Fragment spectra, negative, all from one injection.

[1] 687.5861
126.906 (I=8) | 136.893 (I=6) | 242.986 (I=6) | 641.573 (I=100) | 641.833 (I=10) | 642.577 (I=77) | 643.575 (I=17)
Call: Reads as inorganic or metal-containing ion. tR 10.7 min.

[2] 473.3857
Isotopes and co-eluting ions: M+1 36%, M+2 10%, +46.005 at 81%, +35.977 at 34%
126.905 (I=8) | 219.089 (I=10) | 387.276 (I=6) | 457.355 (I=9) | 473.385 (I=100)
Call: The ion is C27H53O6-. This scan alone may not settle the call. tR 10.7 min.

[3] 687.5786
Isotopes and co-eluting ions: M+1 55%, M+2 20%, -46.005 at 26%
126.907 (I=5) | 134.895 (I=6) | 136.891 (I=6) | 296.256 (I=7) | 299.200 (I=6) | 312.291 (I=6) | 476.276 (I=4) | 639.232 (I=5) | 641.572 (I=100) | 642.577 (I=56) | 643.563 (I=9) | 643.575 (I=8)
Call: Reads as inorganic or metal-containing ion. tR 10.7 min.

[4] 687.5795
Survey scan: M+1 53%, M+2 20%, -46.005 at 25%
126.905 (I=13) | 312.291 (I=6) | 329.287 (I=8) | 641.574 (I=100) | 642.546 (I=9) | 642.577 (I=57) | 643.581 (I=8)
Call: Reads as inorganic or metal-containing ion. tR 10.7 min.

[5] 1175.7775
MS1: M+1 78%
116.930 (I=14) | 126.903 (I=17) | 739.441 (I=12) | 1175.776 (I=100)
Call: Tentative composition C73H107O12-. tR 10.7 min.

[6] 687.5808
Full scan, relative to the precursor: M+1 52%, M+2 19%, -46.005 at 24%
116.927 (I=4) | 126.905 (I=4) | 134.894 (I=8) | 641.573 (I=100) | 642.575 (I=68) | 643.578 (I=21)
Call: Reads as inorganic or metal-containing ion. tR 10.7 min.

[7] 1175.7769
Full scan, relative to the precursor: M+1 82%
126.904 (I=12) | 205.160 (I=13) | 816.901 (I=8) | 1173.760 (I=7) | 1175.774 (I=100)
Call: Tentative composition C66H112O15P-. This scan alone may not settle the call. tR 10.7 min.

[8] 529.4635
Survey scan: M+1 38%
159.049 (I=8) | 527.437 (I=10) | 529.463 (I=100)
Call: The ion is C35H61O3-. This scan alone may not settle the call. tR 10.7 min.

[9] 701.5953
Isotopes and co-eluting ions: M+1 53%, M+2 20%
312.291 (I=5) | 641.574 (I=100) [C39H77O6-] | 642.575 (I=54) | 643.576 (I=10)
Call: Tentative composition C41H81O8-. Another ion of the same compound would help confirm this. tR 10.8 min.

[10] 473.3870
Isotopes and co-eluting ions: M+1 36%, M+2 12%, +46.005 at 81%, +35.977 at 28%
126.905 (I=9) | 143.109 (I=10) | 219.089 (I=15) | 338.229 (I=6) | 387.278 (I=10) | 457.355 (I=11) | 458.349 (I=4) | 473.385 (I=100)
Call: Tentative composition C27H53O6-. This scan alone may not settle the call. tR 10.8 min.

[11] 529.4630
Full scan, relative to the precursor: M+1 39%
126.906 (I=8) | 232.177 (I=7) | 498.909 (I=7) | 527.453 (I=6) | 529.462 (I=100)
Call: Tentative composition C35H61O3-. tR 10.8 min.

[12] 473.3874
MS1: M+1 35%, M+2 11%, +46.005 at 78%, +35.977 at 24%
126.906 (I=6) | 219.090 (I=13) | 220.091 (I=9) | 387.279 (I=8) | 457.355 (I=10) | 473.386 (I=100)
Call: Tentative composition C27H53O6-. This scan alone may not settle the call. tR 10.8 min.

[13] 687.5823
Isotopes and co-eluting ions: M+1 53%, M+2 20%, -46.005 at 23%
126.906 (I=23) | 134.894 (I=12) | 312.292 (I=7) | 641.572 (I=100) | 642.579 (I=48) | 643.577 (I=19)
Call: Reads as inorganic or metal-containing ion. tR 10.8 min.

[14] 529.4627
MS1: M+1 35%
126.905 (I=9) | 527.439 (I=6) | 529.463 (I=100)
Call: Tentative composition C35H61O3-. This scan alone may not settle the call. tR 10.8 min.

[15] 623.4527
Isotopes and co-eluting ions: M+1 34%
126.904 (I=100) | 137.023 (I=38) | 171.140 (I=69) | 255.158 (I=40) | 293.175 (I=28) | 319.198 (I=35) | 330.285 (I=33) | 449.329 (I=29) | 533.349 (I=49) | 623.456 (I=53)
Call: Tentative composition C36H63O8-. This scan alone may not settle the call. Some main peaks are unassigned, so the spectrum may be mixed. tR 10.8 min.

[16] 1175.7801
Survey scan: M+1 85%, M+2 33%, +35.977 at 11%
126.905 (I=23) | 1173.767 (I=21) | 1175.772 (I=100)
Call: Tentative composition C66H112O15P-. This scan alone may not settle the call. tR 10.8 min.

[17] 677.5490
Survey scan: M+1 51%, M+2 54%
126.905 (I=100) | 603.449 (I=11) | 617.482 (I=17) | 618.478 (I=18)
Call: Reads as inorganic or metal-containing ion. This scan alone may not settle the call. tR 10.8 min.

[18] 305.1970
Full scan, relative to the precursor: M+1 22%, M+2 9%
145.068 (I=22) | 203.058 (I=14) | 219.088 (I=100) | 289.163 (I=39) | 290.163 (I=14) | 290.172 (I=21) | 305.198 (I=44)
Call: Tentative composition C15H29O6-. This scan alone may not settle the call. tR 10.8 min.

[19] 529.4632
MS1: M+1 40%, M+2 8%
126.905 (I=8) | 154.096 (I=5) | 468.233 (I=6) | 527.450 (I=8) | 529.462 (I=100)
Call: Tentative composition C35H61O3-. tR 10.8 min.

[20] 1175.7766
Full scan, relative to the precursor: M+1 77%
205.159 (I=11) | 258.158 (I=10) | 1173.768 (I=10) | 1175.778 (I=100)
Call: The ion is C73H107O12-. This scan alone may not settle the call. tR 10.9 min.

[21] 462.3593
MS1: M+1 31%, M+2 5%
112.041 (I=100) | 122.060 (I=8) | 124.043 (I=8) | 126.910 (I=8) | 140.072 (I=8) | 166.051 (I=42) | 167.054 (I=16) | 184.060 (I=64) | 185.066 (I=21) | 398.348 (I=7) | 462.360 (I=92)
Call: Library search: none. No formula scored well. tR 10.9 min.

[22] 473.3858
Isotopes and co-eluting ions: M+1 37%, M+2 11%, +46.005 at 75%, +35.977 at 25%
126.904 (I=2) | 219.088 (I=17) [C9H15O6-] | 387.276 (I=7) [C21H39O6-] | 436.236 (I=3) | 457.355 (I=5) [C26H49O6-] | 458.359 (I=3) | 473.385 (I=100) [C27H53O6- (precursor)]
Call: Tentative composition C27H53O6-. Another ion of the same compound would help confirm this. tR 10.9 min.

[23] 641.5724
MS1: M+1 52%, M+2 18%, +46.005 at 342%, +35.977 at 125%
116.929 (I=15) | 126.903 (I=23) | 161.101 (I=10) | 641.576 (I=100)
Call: Tentative composition C39H77O6-. Another ion of the same compound would help confirm this. tR 10.9 min.

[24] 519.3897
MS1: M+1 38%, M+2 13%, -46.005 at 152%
459.327 (I=4) | 473.386 (I=100) [C27H53O6-] | 474.387 (I=28) | 475.378 (I=7) | 475.401 (I=6) [C27H55O6-]
Call: Tentative composition C28H55O8-. tR 10.9 min.

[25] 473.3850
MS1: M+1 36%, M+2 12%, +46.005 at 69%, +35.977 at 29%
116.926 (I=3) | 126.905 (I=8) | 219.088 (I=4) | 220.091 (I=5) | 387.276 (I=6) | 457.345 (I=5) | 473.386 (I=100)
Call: Tentative composition C27H53O6-. Another ion of the same compound would help confirm this. tR 11.0 min.

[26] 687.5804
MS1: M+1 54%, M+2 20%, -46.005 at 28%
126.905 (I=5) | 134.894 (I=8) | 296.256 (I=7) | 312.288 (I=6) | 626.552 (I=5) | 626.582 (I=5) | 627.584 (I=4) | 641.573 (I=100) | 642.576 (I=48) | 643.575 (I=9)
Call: Reads as inorganic or metal-containing ion. tR 11.0 min.

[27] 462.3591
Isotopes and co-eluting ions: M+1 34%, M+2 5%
112.041 (I=23) [C5H6NO2-] | 116.927 (I=10) | 124.041 (I=18) [C6H6NO2-] | 126.907 (I=10) | 166.051 (I=100) [C8H8NO3-] | 184.061 (I=54) [C8H10NO4-] | 419.351 (I=22) | 462.358 (I=75) [C28H48NO4- (precursor)]
Call: Tentative composition C28H48NO4-. tR 11.0 min.

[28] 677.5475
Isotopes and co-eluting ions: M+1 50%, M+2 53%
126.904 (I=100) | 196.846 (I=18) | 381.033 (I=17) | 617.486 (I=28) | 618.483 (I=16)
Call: Reads as inorganic or metal-containing ion. This scan alone may not settle the call. tR 11.0 min.

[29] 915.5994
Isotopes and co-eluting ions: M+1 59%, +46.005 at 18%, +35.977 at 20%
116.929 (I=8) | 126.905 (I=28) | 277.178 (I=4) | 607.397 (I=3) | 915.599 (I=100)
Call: Tentative composition C56H83O10-. This scan alone may not settle the call. tR 11.0 min.

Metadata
Source: Asparagopsis taxiformis
Instrument: Bruker timsTOF
Preparation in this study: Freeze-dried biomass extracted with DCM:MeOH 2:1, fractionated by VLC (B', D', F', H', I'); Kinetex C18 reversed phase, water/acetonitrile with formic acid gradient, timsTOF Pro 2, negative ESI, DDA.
Sampling year: 2022
Time: Fall
Material: gametophyte thalli
This injection: chromatography: Reversed phase; Phenomenex Kinetex C18 (50 x 2.1mm,1.7um); month: 10
Study: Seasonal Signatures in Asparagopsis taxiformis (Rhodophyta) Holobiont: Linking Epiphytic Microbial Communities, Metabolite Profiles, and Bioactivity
